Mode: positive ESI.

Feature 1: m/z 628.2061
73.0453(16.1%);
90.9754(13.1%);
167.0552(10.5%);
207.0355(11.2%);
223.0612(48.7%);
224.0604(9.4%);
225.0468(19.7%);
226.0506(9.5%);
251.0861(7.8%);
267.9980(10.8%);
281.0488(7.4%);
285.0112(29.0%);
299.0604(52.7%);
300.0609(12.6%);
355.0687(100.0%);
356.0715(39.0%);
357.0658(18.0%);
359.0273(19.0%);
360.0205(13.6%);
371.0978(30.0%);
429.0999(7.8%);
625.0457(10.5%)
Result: Likely siloxane background ion. Retention 9.5 min.

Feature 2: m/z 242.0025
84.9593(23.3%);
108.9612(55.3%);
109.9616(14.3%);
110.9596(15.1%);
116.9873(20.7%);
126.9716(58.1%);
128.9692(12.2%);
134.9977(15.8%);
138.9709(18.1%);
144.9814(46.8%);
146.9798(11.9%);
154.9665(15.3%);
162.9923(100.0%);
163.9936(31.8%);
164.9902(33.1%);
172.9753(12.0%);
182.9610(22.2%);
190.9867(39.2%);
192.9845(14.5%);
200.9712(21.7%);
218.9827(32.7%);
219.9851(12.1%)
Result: Likely inorganic or metal-containing ion. Retention 0.2 min.

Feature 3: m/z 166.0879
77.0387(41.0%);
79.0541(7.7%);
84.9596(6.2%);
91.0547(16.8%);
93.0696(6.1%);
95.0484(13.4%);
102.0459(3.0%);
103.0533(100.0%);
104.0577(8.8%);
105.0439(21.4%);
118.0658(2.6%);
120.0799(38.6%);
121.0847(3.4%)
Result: [M+H]+ of C9H11NO2; best candidate, uncertain: Phenylalanine, NC(Cc1ccccc1)C(=O)O. Retention 1.0 min.
Annotated peaks: 77.0387 C6H5+ loss of C3H7NO2; 79.0541 C6H7+ loss of C3H5NO2; 91.0547 C7H7+ loss of C2H5NO2; 93.0696 C7H9+ loss of C2H3NO2; 95.0484 C6H7O+ loss of C3H5NO; 103.0533 C8H7+ loss of CH5NO2; 120.0799 C8H10N+ loss of CH2O2
Possible structures for C9H11NO2 [M+H]+ (probability): Phenylalanine, NC(Cc1ccccc1)C(=O)O, p=66%; not listed, p=34%

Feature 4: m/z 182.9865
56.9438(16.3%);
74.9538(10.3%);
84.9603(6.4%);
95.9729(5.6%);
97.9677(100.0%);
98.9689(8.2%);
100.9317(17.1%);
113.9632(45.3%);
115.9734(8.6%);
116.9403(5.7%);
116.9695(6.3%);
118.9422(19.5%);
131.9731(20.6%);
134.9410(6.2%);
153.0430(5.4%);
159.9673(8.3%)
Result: Likely inorganic or metal-containing ion. Retention 1.4 min.

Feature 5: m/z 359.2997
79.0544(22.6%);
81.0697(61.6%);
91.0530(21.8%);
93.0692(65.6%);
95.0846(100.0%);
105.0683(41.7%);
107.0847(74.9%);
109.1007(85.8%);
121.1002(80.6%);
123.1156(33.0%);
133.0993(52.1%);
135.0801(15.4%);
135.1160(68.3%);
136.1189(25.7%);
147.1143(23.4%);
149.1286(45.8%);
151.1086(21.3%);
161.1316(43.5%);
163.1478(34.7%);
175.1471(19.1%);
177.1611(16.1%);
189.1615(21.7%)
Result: Tentative composition C24H39O2+. Retention 7.3 min.
Annotated peaks: 79.0544 C6H7+; 81.0697 C6H9+; 91.0530 C7H7+; 93.0692 C7H9+; 95.0846 C7H11+; 105.0683 C8H9+; 107.0847 C8H11+; 109.1007 C8H13+; 121.1002 C9H13+; 123.1156 C9H15+; 133.0993 C10H13+; 135.0801 C9H11O+; 135.1160 C10H15+; 161.1316 C12H17+; 163.1478 C12H19+; 175.1471 C13H19+; 189.1615 C14H21+

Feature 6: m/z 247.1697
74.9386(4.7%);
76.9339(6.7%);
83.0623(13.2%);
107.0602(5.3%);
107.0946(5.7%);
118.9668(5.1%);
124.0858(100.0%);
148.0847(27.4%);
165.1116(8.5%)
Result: Tentative composition C12H19N6+. Retention 9.7 min.
Annotated peaks: 107.0602 C6H7N2+; 124.0858 C6H10N3+; 165.1116 C8H13N4+ loss of C4H6N2

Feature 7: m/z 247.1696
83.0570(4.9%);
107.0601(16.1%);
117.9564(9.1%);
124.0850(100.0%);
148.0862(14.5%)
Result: Tentative composition C12H19N6+. Retention 9.2 min.
Annotated peaks: 107.0601 C6H7N2+; 124.0850 C6H10N3+; 148.0862 C8H10N3+ loss of C4H9N3

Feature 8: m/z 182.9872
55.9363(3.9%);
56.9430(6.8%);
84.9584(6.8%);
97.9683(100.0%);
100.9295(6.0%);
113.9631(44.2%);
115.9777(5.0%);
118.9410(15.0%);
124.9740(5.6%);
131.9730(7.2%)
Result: Likely inorganic or metal-containing ion. Retention 1.9 min.

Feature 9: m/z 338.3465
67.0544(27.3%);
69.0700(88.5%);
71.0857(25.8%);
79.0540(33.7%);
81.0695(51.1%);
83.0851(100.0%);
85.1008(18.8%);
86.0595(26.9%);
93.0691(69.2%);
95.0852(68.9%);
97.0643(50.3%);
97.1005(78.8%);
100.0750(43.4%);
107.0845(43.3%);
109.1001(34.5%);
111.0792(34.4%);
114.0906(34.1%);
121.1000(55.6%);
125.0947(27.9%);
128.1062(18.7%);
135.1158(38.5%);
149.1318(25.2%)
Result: Likely formula C22H43NO ([M+H]+, ion C22H44NO+). Retention 9.9 min.
Annotated peaks: 67.0544 C5H7+; 69.0700 C5H9+; 71.0857 C5H11+; 79.0540 C6H7+; 81.0695 C6H9+; 83.0851 C6H11+; 85.1008 C6H13+; 86.0595 C4H8NO+; 93.0691 C7H9+; 95.0852 C7H11+; 97.0643 C6H9O+; 97.1005 C7H13+; 100.0750 C5H10NO+; 107.0845 C8H11+; 109.1001 C8H13+; 111.0792 C7H11O+; 114.0906 C6H12NO+; 121.1000 C9H13+; 125.0947 C8H13O+; 128.1062 C7H14NO+; 135.1158 C10H15+; 149.1318 C11H17+

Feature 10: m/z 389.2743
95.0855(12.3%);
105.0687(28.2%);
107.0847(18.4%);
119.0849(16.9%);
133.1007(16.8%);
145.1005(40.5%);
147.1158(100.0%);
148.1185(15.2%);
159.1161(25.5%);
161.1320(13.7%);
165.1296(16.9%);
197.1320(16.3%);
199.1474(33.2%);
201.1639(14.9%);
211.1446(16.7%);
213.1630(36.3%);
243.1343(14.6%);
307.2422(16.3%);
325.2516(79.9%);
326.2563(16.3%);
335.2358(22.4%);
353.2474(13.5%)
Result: [M+H]+ of C24H36O4; best candidate, uncertain: 3,12-Diketocholanic acid, CC(CCC(=O)O)C1CCC2C3CCC4CC(=O)CCC4(C)C3CC(=O)C12C. Retention 6.1 min.
Annotated peaks: 95.0855 C7H11+; 105.0687 C8H9+; 107.0847 C8H11+; 119.0849 C9H11+; 133.1007 C10H13+; 145.1005 C11H13+; 147.1158 C11H15+; 159.1161 C12H15+; 161.1320 C12H17+; 197.1320 C15H17+; 199.1474 C15H19+; 201.1639 C15H21+; 213.1630 C16H21+; 307.2422 C23H31+ loss of CH6O4; 325.2516 C23H33O+ loss of CH2O2 + H2O; 335.2358 C24H31O+ loss of 3 H2O; 353.2474 C24H33O2+ loss of 2 H2O
Possible structures for C24H36O4 [M+H]+ (probability): 3,12-Diketocholanic acid, CC(CCC(=O)O)C1CCC2C3CCC4CC(=O)CCC4(C)C3CC(=O)C12C, p=67%; 7,12-Dioxo-5beta-cholan-24-oic acid, CC(CCC(=O)O)C1CCC2C3C(=O)CC4CCCCC4(C)C3CC(=O)C12C, p=3%; not listed, p=30%

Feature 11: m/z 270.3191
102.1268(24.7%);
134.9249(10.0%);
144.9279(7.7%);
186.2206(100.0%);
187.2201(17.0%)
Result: Tentative composition C18H40N+. Retention 6.4 min.
Annotated peaks: 102.1268 C6H16N+; 186.2206 C12H28N+ loss of C6H12

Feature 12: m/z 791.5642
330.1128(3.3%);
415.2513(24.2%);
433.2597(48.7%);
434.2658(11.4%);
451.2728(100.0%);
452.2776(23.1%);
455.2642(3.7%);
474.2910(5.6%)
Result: Tentative composition C48H80KO6+. This ion alone may not settle the call. Retention 7.3 min.

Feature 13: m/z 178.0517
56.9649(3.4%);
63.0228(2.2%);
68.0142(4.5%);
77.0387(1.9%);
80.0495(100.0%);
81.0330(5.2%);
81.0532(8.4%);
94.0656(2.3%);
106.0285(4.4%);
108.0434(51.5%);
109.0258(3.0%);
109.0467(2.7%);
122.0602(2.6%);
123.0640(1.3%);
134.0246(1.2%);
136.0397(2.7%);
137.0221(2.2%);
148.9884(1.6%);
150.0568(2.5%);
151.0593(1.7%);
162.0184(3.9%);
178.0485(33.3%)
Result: Likely formula C9H7NO3 ([M+H]+, ion C9H8NO3+). Retention 2.9 min.
Annotated peaks: 68.0142 C3H2NO+; 80.0495 C5H6N+ loss of C4H2O3; 81.0330 C5H5O+ loss of C4H3NO2; 106.0285 C6H4NO+ loss of C3H4O2; 108.0434 C6H6NO+ loss of C3H2O2; 178.0485 C9H8NO3+ (precursor)
Possible structures (probability): N-Acetyl Mesalazine, CC(=O)Nc1ccc(O)c(C(=O)O)c1 as [M+H-H2O]+, p=17%; 4-acetamidosalicylic acid, CC(=O)Nc1ccc(C(=O)O)c(O)c1 as [M+H-H2O]+, p=6%; 4-(furan-2-ylmethylidene)-2-methyl-1,3-oxazol-5-one, CC1=NC(=Cc2ccco2)C(=O)O1 as [M+H]+, p=4%; 4-(furan-3-ylmethylidene)-2-methyl-1,3-oxazol-5-one, CC1=NC(=Cc2ccoc2)C(=O)O1 as [M+H]+, p=4%; not listed, p=69%

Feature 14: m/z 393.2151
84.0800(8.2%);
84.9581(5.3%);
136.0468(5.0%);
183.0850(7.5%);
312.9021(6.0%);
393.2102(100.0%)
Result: [M+H]+ of C19H28N4O5; a weak lead is Leu-Asn-Phe, CC(C)CC(N)C(=O)NC(CC(N)=O)C(=O)NC(Cc1ccccc1)C(=O)O or something close to it. Likely class: Polypeptides. A better scan would help confirm this. Retention 3.1 min.
Annotated peaks: 84.0800 C5H10N+; 393.2102 C19H29N4O5+ (precursor)

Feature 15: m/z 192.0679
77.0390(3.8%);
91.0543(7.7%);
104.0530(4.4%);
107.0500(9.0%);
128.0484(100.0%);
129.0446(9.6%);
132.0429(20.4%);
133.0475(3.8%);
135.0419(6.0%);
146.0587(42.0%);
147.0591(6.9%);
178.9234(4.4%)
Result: Reads as calcium adduct ion (CaC7H12N4+). Retention 3.3 min.

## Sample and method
Source: Homo sapiens
Instrument: maXis
This injection: clinical group: ulcerative colitis; material: feces
Project: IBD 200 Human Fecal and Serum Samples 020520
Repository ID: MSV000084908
